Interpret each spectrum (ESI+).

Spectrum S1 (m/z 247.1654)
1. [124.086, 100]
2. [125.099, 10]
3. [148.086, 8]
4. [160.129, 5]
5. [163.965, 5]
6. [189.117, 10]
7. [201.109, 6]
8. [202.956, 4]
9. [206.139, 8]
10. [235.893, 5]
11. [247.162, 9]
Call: Tentative composition C12H19N6+. This scan alone may not settle the call. Retention time: 7.1 min.
Peak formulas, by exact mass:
  124.086 C6H10N3+
  148.086 C8H10N3+ (loss of C4H9N3)
  206.139 C10H16N5+ (loss of C2H3N)

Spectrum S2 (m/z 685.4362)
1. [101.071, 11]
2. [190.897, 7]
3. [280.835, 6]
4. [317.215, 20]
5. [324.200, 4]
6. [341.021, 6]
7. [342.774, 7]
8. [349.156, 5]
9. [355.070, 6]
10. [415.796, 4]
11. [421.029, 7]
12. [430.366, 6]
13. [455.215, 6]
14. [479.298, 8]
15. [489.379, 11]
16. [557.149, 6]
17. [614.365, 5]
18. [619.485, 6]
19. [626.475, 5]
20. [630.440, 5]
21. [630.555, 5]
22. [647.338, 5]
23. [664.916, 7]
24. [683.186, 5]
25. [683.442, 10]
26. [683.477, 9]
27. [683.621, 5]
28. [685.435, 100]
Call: Tentative composition C42H63NaO4P+. Another ion of the same compound would help confirm this. Retention time: 7.1 min.

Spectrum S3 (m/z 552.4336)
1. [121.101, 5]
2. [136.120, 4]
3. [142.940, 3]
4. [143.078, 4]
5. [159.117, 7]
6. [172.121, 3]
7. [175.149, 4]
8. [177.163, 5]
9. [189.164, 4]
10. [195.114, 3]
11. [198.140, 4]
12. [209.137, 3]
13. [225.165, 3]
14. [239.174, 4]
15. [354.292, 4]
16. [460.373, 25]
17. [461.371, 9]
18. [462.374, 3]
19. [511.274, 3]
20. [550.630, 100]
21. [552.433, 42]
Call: Fragments with one fitting formula: 159.117 C12H15+, 121.101 C9H13+. No formula scored well. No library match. Retention time: 7.1 min.

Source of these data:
Organism: Homo sapiens
Instrument: maXis
Data set: DrugMetabolism
